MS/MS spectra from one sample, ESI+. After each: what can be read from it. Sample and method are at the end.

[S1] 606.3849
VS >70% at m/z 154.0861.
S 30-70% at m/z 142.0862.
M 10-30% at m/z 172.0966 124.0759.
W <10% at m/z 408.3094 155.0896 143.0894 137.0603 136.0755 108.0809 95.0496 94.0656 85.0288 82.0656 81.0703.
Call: Fragments with one fitting formula: 172.0966 C8H14NO3+, 154.0861 C8H12NO2+, 142.0862 C7H12NO2+, 136.0755 C8H10NO+, 124.0759 C7H10NO+, 94.0656 C6H8N+. Formula: undetermined. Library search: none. Retention time: 325 s.

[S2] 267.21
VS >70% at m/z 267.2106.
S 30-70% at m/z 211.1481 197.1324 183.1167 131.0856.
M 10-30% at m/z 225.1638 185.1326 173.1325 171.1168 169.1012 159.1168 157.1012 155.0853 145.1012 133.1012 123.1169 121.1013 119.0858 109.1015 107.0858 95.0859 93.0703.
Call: Fragments with one fitting formula: 173.1325 C13H17+, 171.1168 C13H15+, 169.1012 C13H13+, 159.1168 C12H15+, 157.1012 C12H13+, 155.0853 C12H11+, 145.1012 C11H13+, 131.0856 C10H11+, 123.1169 C9H15+, 119.0858 C9H11+, 109.1015 C8H13+, 107.0858 C8H11+, 95.0859 C7H11+, 93.0703 C7H9+. Formula: undetermined. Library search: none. Retention time: 324 s.

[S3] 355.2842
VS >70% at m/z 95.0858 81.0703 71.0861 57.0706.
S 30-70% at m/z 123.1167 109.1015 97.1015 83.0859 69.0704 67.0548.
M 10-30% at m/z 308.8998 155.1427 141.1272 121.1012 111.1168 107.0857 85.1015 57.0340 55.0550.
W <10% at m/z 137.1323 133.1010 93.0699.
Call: Fragments with one fitting formula: 155.1427 C10H19O+, 141.1272 C9H17O+, 137.1323 C10H17+, 123.1167 C9H15+, 111.1168 C8H15+, 109.1015 C8H13+, 107.0857 C8H11+, 97.1015 C7H13+, 95.0858 C7H11+, 93.0699 C7H9+, 85.1015 C6H13+, 83.0859 C6H11+, 81.0703 C6H9+, 71.0861 C5H11+, 69.0704 C5H9+, 67.0548 C5H7+, 57.0340 C3H5O+. Formula: undetermined. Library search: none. Retention time: 303 s.

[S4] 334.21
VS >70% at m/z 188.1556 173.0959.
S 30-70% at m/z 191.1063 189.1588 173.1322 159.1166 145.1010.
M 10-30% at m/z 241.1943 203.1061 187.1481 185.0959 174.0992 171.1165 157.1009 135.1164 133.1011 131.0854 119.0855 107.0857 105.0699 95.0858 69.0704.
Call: Fragments with one fitting formula: 131.0854 C10H11+, 119.0855 C9H11+, 107.0857 C8H11+, 105.0699 C8H9+, 95.0858 C7H11+, 69.0704 C5H9+. Formula: undetermined. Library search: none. Retention time: 316 s.

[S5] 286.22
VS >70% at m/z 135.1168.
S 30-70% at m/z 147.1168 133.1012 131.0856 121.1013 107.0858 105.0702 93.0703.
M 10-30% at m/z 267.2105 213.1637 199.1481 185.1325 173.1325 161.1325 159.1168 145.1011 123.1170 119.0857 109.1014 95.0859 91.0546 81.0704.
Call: Fragments with one fitting formula: 123.1170 C9H15+, 109.1014 C8H13+, 95.0859 C7H11+, 81.0704 C6H9+. Formula: undetermined. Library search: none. Retention time: 324 s.

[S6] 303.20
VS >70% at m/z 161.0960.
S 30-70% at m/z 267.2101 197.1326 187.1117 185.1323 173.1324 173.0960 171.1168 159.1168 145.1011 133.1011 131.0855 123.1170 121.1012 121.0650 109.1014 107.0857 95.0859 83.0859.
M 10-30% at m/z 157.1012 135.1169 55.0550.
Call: Fragments with one fitting formula: 123.1170 C9H15+, 109.1014 C8H13+, 95.0859 C7H11+, 83.0859 C6H11+. Formula: undetermined. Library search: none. Retention time: 324 s.

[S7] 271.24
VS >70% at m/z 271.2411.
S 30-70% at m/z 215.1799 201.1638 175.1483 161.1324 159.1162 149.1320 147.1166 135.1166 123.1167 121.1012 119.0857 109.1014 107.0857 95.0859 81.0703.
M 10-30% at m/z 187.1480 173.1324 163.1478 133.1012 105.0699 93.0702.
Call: Fragments with one fitting formula: 173.1324 C13H17+, 163.1478 C12H19+, 161.1324 C12H17+, 147.1166 C11H15+, 123.1167 C9H15+, 109.1014 C8H13+, 107.0857 C8H11+, 95.0859 C7H11+, 93.0702 C7H9+, 81.0703 C6H9+. Formula: undetermined. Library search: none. Retention time: 317 s.

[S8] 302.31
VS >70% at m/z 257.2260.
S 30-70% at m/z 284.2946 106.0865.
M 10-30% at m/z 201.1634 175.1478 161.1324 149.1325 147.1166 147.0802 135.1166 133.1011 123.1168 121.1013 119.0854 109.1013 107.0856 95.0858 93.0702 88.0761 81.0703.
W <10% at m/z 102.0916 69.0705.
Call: Fragments with one fitting formula: 102.0916 C5H12NO+, 95.0858 C7H11+, 93.0702 C7H9+, 88.0761 C4H10NO+, 81.0703 C6H9+, 69.0705 C5H9+. Formula: undetermined. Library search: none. Retention time: 302 s.

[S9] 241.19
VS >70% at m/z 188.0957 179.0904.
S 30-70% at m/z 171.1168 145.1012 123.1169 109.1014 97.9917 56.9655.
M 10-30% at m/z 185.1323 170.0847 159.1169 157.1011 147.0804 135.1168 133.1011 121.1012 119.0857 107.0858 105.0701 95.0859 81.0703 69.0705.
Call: Fragments with one fitting formula: 123.1169 C9H15+, 109.1014 C8H13+, 107.0858 C8H11+, 95.0859 C7H11+, 81.0703 C6H9+, 69.0705 C5H9+. Formula: undetermined. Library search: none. Retention time: 321 s.

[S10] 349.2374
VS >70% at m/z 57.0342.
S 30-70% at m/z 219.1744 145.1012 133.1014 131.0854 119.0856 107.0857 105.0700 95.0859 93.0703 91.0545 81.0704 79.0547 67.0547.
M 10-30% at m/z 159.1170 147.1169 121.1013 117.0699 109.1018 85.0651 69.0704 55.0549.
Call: Fragments with one fitting formula: 159.1170 C12H15+, 147.1169 C11H15+, 145.1012 C11H13+, 131.0854 C10H11+, 119.0856 C9H11+, 117.0699 C9H9+, 109.1018 C8H13+, 107.0857 C8H11+, 105.0700 C8H9+, 95.0859 C7H11+, 93.0703 C7H9+, 91.0545 C7H7+, 85.0651 C5H9O+, 81.0704 C6H9+, 79.0547 C6H7+, 69.0704 C5H9+, 67.0547 C5H7+. Formula: undetermined. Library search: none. Retention time: 305 s.

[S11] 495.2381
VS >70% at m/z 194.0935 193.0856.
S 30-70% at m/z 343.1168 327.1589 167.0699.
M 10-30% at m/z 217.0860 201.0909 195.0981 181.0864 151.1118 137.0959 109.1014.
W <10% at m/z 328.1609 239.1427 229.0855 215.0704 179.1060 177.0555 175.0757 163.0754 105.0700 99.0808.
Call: Fragments with one fitting formula: 151.1118 C10H15O+, 137.0959 C9H13O+, 109.1014 C8H13+, 105.0700 C8H9+, 99.0808 C6H11O+. Formula: undetermined. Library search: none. Retention time: 317 s.

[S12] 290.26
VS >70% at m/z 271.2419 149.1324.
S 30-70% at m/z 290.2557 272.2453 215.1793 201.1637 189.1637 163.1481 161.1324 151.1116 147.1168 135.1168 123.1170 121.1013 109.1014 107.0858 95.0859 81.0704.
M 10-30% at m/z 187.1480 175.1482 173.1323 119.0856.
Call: Fragments with one fitting formula: 173.1323 C13H17+, 163.1481 C12H19+, 161.1324 C12H17+, 149.1324 C11H17+, 147.1168 C11H15+, 123.1170 C9H15+, 119.0856 C9H11+, 109.1014 C8H13+, 107.0858 C8H11+, 95.0859 C7H11+, 81.0704 C6H9+. Formula: undetermined. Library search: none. Retention time: 313 s.

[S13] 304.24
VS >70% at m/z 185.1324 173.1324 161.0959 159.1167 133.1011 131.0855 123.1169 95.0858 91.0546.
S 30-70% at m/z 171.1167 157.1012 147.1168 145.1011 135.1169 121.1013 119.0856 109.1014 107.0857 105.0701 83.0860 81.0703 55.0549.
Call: Fragments with one fitting formula: 173.1324 C13H17+, 171.1167 C13H15+, 159.1167 C12H15+, 157.1012 C12H13+, 147.1168 C11H15+, 145.1011 C11H13+, 131.0855 C10H11+, 123.1169 C9H15+, 119.0856 C9H11+, 109.1014 C8H13+, 107.0857 C8H11+, 105.0701 C8H9+, 95.0858 C7H11+, 91.0546 C7H7+, 83.0860 C6H11+, 81.0703 C6H9+. Formula: undetermined. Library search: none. Retention time: 324 s.

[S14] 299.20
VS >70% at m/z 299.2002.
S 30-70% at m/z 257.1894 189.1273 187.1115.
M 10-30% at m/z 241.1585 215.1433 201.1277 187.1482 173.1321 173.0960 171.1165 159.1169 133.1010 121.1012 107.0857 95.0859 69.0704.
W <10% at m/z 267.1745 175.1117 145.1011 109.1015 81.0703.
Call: Fragments with one fitting formula: 173.1321 C13H17+, 171.1165 C13H15+, 159.1169 C12H15+, 145.1011 C11H13+, 109.1015 C8H13+, 107.0857 C8H11+, 95.0859 C7H11+, 81.0703 C6H9+, 69.0704 C5H9+. Formula: undetermined. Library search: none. Retention time: 312 s.

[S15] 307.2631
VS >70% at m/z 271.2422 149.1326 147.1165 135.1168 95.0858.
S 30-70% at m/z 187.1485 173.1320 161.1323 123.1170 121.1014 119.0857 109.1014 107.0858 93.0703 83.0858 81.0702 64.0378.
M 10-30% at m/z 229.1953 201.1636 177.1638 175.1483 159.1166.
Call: Fragments with one fitting formula: 161.1323 C12H17+, 149.1326 C11H17+, 147.1165 C11H15+, 123.1170 C9H15+, 119.0857 C9H11+, 109.1014 C8H13+, 107.0858 C8H11+, 95.0858 C7H11+, 93.0703 C7H9+, 83.0858 C6H11+, 81.0702 C6H9+. Formula: undetermined. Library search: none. Retention time: 313 s.

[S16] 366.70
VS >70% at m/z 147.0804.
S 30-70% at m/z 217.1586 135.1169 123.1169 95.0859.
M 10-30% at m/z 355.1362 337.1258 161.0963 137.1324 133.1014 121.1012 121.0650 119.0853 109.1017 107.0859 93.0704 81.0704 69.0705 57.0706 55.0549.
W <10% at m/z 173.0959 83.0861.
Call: Fragments with one fitting formula: 137.1324 C10H17+, 123.1169 C9H15+, 121.0650 C8H9O+, 119.0853 C9H11+, 109.1017 C8H13+, 107.0859 C8H11+, 95.0859 C7H11+, 93.0704 C7H9+, 83.0861 C6H11+, 81.0704 C6H9+, 69.0705 C5H9+. Formula: undetermined. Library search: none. Retention time: 322 s.

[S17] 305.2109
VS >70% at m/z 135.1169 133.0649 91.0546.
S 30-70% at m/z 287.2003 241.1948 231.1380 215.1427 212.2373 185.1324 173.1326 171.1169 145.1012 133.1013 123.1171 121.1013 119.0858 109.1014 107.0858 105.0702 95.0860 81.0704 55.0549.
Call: Fragments with one fitting formula: 173.1326 C13H17+, 171.1169 C13H15+, 145.1012 C11H13+, 123.1171 C9H15+, 119.0858 C9H11+, 109.1014 C8H13+, 107.0858 C8H11+, 105.0702 C8H9+, 95.0860 C7H11+, 91.0546 C7H7+, 81.0704 C6H9+. Formula: undetermined. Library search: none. Retention time: 322 s.

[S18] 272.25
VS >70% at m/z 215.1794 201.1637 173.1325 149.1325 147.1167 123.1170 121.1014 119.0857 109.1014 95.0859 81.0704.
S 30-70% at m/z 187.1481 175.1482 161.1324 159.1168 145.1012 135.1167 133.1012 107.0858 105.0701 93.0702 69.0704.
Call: Fragments with one fitting formula: 69.0704 C5H9+. Formula: undetermined. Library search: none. Retention time: 314 s.

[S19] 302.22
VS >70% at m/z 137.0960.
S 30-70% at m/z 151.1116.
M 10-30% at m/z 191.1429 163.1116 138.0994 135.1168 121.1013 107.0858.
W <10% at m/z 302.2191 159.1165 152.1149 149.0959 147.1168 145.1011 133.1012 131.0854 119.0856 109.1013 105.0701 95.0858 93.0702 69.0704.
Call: Ion formula probably C20H29O2+. The selected precursor is its M+1 isotope peak. (p = 0.70). Retention time: 312 s.

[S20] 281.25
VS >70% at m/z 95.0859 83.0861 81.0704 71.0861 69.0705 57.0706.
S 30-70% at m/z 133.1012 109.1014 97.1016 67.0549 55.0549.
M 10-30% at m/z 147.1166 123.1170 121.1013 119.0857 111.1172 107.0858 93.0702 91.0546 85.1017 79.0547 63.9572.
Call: Fragments with one fitting formula: 85.1017 C6H13+, 83.0861 C6H11+, 81.0704 C6H9+, 79.0547 C6H7+, 71.0861 C5H11+, 69.0705 C5H9+, 67.0549 C5H7+. Formula: undetermined. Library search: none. Retention time: 323 s.

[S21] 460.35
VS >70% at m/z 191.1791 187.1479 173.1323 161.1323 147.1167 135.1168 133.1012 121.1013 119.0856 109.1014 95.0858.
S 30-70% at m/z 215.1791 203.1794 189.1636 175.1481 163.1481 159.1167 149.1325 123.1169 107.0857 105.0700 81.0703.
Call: Ion C29H47O4+, likely [M+H]+ of C29H46O4; structure open. The selected precursor is its M+1 isotope peak. (p = 0.89). Retention time: 310 s.

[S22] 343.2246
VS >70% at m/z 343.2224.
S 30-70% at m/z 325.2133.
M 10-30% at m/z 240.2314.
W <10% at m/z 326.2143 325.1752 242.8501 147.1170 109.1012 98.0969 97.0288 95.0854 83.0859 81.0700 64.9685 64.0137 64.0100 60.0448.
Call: Fragments with one fitting formula: 81.0700 C6H9+. Formula: undetermined. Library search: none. Retention time: 325 s.

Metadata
Organism: Euphorbiaceae
MS platform: Q-Exactive Plus
Preparation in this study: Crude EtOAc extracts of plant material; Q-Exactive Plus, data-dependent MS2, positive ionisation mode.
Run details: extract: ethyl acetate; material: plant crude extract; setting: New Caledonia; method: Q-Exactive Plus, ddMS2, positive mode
Study: New Caledonian Euphorbiaceae part1
Tags: euphorbiaceae, new-caledonia
